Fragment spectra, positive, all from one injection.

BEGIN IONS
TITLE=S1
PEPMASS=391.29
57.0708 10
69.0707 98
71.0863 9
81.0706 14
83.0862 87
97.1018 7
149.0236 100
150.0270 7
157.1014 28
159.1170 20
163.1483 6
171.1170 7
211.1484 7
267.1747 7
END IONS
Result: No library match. No confident formula. Low-mass fragments fit 159.1170 C12H15+, 157.1014 C12H13+, 97.1018 C7H13+, 83.0862 C6H11+, 81.0706 C6H9+, 71.0863 C5H11+, 69.0707 C5H9+, 57.0708 C4H9+. RT = 57.4 min

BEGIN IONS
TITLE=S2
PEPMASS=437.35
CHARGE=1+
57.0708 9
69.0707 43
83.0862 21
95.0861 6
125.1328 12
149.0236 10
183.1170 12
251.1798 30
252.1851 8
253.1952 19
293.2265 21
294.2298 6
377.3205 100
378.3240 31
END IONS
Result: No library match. No confident formula. Low-mass fragments fit 125.1328 C9H17+, 95.0861 C7H11+, 83.0862 C6H11+, 69.0707 C5H9+, 57.0708 C4H9+. RT = 57.4 min

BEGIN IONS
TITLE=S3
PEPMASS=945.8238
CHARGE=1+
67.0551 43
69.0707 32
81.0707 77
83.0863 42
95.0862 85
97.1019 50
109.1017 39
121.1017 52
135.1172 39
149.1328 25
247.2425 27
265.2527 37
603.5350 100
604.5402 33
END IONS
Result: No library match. No confident formula. Low-mass fragments fit 121.1017 C9H13+, 109.1017 C8H13+, 97.1019 C7H13+, 95.0862 C7H11+, 83.0863 C6H11+, 81.0707 C6H9+, 69.0707 C5H9+, 67.0551 C5H7+. RT = 58.4 min

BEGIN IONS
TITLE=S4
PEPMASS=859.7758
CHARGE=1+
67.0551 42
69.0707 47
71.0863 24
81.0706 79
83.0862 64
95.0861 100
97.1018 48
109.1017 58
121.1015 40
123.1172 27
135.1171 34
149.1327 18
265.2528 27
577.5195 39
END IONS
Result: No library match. No confident formula. Low-mass fragments fit 121.1015 C9H13+, 109.1017 C8H13+, 97.1018 C7H13+, 95.0861 C7H11+, 83.0862 C6H11+, 81.0706 C6H9+, 69.0707 C5H9+, 67.0551 C5H7+. RT = 57.1 min

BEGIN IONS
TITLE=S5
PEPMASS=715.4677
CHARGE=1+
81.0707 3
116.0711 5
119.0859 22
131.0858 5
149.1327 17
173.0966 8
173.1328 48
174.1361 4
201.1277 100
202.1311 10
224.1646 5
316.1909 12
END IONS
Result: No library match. No confident formula. Low-mass fragments fit 173.1328 C13H17+, 119.0859 C9H11+, 116.0711 C5H10NO2+. RT = 57.2 min

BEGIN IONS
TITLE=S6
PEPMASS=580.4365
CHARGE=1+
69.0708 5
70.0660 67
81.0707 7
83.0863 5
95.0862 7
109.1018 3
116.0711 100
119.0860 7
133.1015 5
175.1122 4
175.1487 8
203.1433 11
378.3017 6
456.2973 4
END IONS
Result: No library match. No confident formula. Low-mass fragments fit 133.1015 C10H13+, 119.0860 C9H11+, 116.0711 C5H10NO2+, 95.0862 C7H11+, 81.0707 C6H9+, 70.0660 C4H8N+, 69.0708 C5H9+. Possible markers: 70.0660 (proline immonium). RT = 57.7 min

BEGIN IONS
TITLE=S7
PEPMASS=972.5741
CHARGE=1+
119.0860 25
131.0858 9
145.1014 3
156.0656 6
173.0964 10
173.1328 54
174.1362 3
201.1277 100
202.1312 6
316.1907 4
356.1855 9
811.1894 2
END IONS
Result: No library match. No confident formula. Low-mass fragments fit 173.1328 C13H17+, 131.0858 C10H11+, 119.0860 C9H11+. RT = 58.5 min

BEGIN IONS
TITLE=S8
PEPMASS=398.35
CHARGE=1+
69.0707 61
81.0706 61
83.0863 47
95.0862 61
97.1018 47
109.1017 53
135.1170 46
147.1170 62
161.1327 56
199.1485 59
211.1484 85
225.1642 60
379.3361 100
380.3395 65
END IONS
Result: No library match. No confident formula. Low-mass fragments fit 161.1327 C12H17+, 147.1170 C11H15+, 109.1017 C8H13+, 97.1018 C7H13+, 95.0862 C7H11+, 83.0863 C6H11+, 81.0706 C6H9+, 69.0707 C5H9+. RT = 57.7 min

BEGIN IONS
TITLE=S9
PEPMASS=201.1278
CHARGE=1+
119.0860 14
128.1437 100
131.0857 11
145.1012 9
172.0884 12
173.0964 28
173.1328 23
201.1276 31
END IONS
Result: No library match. No confident formula. Low-mass fragments fit 173.1328 C13H17+, 145.1012 C11H13+, 131.0857 C10H11+, 128.1437 C8H18N+, 119.0860 C9H11+. RT = 57.4 min

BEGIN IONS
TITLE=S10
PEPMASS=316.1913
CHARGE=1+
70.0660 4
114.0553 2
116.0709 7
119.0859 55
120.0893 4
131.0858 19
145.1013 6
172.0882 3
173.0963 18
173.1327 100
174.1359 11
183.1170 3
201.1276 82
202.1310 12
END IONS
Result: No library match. No confident formula. Low-mass fragments fit 173.1327 C13H17+, 145.1013 C11H13+, 131.0858 C10H11+, 119.0859 C9H11+, 116.0709 C5H10NO2+. RT = 57.3 min

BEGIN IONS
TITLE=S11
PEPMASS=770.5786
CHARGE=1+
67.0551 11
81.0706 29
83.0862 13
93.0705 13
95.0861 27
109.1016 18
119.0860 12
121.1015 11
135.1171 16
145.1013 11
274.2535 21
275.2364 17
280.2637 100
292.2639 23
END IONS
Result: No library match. No confident formula. Low-mass fragments fit 145.1013 C11H13+, 119.0860 C9H11+, 109.1016 C8H13+, 95.0861 C7H11+, 93.0705 C7H9+, 83.0862 C6H11+, 81.0706 C6H9+, 67.0551 C5H7+. RT = 57.2 min

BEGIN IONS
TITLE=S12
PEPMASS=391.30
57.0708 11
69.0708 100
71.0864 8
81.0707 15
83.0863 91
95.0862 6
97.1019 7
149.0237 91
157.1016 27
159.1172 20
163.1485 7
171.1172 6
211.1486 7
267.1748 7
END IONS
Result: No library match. No confident formula. Low-mass fragments fit 163.1485 C12H19+, 159.1172 C12H15+, 157.1016 C12H13+, 83.0863 C6H11+, 81.0707 C6H9+, 71.0864 C5H11+, 69.0708 C5H9+, 57.0708 C4H9+. RT = 57.4 min

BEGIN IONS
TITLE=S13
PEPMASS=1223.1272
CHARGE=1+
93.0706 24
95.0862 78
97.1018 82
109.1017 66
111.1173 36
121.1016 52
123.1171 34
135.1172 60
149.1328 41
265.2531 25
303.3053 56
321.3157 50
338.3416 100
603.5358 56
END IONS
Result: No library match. No confident formula. Low-mass fragments fit 123.1171 C9H15+, 121.1016 C9H13+, 111.1173 C8H15+, 109.1017 C8H13+, 97.1018 C7H13+, 95.0862 C7H11+, 93.0706 C7H9+. RT = 58.0 min

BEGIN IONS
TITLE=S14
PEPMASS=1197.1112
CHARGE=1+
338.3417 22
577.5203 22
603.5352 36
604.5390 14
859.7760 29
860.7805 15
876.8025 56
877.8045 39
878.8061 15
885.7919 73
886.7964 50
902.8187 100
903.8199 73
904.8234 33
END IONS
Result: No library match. No confident formula. RT = 58.0 min

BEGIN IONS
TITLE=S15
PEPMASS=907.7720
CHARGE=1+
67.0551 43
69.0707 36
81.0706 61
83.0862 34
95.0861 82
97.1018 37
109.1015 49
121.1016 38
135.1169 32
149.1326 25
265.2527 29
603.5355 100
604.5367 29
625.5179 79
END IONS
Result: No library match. No confident formula. Low-mass fragments fit 121.1016 C9H13+, 109.1015 C8H13+, 97.1018 C7H13+, 95.0861 C7H11+, 83.0862 C6H11+, 81.0706 C6H9+, 69.0707 C5H9+, 67.0551 C5H7+. RT = 57.3 min

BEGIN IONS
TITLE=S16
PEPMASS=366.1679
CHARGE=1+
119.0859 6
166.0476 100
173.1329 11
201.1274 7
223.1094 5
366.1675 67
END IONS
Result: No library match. No confident formula. Low-mass fragments fit 173.1329 C13H17+, 119.0859 C9H11+. RT = 58.7 min

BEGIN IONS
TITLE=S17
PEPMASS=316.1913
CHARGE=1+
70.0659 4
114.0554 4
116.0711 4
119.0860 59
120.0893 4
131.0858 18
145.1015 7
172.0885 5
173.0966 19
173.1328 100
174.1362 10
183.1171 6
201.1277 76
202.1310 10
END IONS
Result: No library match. No confident formula. Low-mass fragments fit 173.1328 C13H17+, 145.1015 C11H13+, 131.0858 C10H11+, 119.0860 C9H11+. RT = 58.0 min

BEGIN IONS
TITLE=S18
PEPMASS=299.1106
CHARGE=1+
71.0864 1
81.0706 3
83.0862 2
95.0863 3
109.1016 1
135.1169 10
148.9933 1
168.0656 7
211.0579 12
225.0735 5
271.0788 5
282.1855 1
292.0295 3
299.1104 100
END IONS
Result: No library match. No confident formula. Low-mass fragments fit 109.1016 C8H13+, 95.0863 C7H11+, 83.0862 C6H11+, 81.0706 C6H9+, 71.0864 C5H11+. RT = 57.2 min

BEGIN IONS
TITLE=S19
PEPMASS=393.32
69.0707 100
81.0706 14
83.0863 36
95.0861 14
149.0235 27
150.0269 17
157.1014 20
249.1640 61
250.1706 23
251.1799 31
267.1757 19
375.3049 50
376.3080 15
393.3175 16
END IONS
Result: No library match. No confident formula. Low-mass fragments fit 157.1014 C12H13+, 95.0861 C7H11+, 83.0863 C6H11+, 81.0706 C6H9+, 69.0707 C5H9+. RT = 58.0 min

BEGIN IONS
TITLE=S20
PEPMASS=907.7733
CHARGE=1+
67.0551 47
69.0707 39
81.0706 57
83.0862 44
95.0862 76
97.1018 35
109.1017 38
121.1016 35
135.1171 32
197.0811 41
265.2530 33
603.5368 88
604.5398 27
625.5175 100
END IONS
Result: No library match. No confident formula. Low-mass fragments fit 121.1016 C9H13+, 109.1017 C8H13+, 97.1018 C7H13+, 95.0862 C7H11+, 83.0862 C6H11+, 81.0706 C6H9+, 69.0707 C5H9+, 67.0551 C5H7+. RT = 58.0 min

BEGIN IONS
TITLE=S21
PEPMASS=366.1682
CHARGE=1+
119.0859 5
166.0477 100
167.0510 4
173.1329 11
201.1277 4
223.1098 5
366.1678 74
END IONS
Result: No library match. No confident formula. Low-mass fragments fit 173.1329 C13H17+, 119.0859 C9H11+. RT = 57.3 min

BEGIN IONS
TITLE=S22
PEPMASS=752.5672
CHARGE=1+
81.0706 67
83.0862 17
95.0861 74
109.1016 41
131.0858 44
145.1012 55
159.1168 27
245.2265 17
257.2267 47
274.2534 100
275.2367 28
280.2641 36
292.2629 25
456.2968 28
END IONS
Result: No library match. No confident formula. Low-mass fragments fit 159.1168 C12H15+, 145.1012 C11H13+, 131.0858 C10H11+, 109.1016 C8H13+, 95.0861 C7H11+, 83.0862 C6H11+, 81.0706 C6H9+. RT = 57.7 min

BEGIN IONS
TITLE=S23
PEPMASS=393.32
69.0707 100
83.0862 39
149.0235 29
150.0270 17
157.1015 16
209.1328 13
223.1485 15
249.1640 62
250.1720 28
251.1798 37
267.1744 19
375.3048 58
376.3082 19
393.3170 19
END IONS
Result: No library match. No confident formula. Low-mass fragments fit 157.1015 C12H13+, 83.0862 C6H11+, 69.0707 C5H9+. RT = 58.6 min

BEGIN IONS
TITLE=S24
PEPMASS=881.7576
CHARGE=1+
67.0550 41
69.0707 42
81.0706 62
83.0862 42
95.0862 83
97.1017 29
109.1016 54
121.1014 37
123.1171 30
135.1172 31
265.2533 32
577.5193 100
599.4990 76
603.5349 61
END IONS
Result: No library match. No confident formula. Low-mass fragments fit 123.1171 C9H15+, 121.1014 C9H13+, 109.1016 C8H13+, 95.0862 C7H11+, 83.0862 C6H11+, 81.0706 C6H9+, 69.0707 C5H9+, 67.0550 C5H7+. RT = 58.7 min

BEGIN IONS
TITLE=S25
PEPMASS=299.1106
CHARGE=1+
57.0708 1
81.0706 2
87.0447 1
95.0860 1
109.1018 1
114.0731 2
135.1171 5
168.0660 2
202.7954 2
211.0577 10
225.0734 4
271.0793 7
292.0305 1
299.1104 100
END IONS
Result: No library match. No confident formula. Low-mass fragments fit 109.1018 C8H13+, 95.0860 C7H11+, 87.0447 C4H7O2+, 81.0706 C6H9+, 57.0708 C4H9+. RT = 58.2 min

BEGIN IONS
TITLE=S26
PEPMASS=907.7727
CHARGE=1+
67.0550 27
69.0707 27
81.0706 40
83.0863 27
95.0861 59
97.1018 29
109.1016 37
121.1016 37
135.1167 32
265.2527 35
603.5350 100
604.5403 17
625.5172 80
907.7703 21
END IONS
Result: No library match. No confident formula. Low-mass fragments fit 121.1016 C9H13+, 109.1016 C8H13+, 97.1018 C7H13+, 95.0861 C7H11+, 83.0863 C6H11+, 81.0706 C6H9+, 69.0707 C5H9+, 67.0550 C5H7+. RT = 58.7 min

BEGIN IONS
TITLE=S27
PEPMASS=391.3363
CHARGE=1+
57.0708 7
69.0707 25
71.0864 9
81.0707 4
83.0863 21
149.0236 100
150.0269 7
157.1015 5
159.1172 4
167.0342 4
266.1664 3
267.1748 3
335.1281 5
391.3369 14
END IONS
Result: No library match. No confident formula. Low-mass fragments fit 157.1015 C12H13+, 83.0863 C6H11+, 71.0864 C5H11+, 69.0707 C5H9+, 57.0708 C4H9+. RT = 57.3 min

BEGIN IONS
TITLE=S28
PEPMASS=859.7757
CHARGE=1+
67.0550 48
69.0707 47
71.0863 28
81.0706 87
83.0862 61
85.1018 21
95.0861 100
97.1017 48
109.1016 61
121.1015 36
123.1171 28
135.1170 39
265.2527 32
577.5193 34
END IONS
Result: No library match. No confident formula. Low-mass fragments fit 121.1015 C9H13+, 109.1016 C8H13+, 97.1017 C7H13+, 95.0861 C7H11+, 83.0862 C6H11+, 81.0706 C6H9+, 69.0707 C5H9+, 67.0550 C5H7+. RT = 57.8 min

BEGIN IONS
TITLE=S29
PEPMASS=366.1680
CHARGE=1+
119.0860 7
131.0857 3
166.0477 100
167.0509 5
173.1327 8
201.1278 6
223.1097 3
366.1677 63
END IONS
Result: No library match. No confident formula. Low-mass fragments fit 173.1327 C13H17+, 119.0860 C9H11+. RT = 58.0 min

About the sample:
Source: Aspergillus aculeatus
Instrument: Q Exactive
Dataset: FAC-MS A terreus
Tags: FAC-MS
Accession: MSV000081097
